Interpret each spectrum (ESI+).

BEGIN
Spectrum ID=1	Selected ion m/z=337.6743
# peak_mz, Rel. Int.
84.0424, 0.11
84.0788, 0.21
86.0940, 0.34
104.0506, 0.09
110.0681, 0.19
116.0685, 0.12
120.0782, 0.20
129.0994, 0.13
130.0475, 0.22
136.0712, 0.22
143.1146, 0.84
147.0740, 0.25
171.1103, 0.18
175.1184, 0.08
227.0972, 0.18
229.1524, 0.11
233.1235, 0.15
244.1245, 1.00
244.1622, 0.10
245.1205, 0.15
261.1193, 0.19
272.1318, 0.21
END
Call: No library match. Formula: undetermined. By mass alone: 116.0685 C5H10NO2+, 84.0788 C5H10N+. Possible markers: 84.0788 (lysine or pipecolate immonium). RT = 140 s

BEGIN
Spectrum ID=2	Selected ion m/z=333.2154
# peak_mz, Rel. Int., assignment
79.0496, 0.10, 
80.9738, 0.10, 
86.0932, 0.14, 
107.9633, 0.12, 
130.0622, 0.17, 
133.0671, 0.12, 
144.0813, 0.23, C10H10N+
149.1099, 0.14, 
159.0907, 0.14, C10H11N2+
174.1253, 0.17, C12H16N+
188.0726, 0.12, 
197.1035, 0.10, 
220.1328, 1.00, C13H18NO2+
221.1246, 0.12, C12H17N2O2+
225.0993, 0.13, 
233.1064, 0.11, 
258.9802, 0.13, 
267.1082, 0.12, 
285.0951, 0.11, 
285.1275, 0.12, 
303.1181, 0.12, 
309.1864, 0.12, 
END
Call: Likely formula C19H28N2O3 ([M+H]+, ion C19H29N2O3+). A better scan would help confirm this. Confidence 0.74. RT = 221 s

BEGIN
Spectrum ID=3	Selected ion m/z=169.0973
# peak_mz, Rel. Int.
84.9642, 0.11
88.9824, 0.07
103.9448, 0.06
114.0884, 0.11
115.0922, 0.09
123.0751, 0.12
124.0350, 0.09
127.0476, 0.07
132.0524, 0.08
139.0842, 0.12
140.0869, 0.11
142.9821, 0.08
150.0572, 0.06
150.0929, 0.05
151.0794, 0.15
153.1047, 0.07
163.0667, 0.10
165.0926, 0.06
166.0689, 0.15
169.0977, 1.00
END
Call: Tentative composition C8H13N2O2+. A better scan would help confirm this. RT = 340 s

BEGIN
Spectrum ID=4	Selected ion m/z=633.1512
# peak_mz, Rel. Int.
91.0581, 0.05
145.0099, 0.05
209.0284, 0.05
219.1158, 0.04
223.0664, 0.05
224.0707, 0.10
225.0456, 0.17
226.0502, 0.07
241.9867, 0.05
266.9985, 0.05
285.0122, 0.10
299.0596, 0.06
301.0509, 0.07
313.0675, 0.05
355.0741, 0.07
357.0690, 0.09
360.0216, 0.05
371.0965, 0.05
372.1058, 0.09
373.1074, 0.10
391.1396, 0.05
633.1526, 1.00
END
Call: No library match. Formula: undetermined. RT = 442 s

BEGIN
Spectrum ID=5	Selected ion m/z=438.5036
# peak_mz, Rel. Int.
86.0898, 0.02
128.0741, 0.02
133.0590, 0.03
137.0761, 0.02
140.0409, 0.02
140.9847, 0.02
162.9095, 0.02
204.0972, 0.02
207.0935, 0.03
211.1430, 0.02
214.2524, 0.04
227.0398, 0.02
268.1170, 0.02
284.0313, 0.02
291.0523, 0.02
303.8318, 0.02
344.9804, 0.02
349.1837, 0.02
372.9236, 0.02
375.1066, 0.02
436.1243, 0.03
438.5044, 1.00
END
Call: Tentative composition C30H64N+. RT = 455 s

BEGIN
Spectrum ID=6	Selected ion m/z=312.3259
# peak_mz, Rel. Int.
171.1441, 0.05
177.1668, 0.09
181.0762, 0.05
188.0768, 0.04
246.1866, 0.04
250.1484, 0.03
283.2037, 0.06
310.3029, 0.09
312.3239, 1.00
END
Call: Tentative composition C20H42NO+. A better scan would help confirm this. RT = 495 s

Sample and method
Species: Escherichia coli
Instrument: maXis 4G
Study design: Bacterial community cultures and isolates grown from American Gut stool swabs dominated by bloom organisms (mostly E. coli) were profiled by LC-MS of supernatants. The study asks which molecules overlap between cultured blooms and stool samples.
Medium: tryptic soy broth
Extract: solid-phase extraction, methanol eluate
Material: culture supernatant
Data set: AMG Bloom Attack
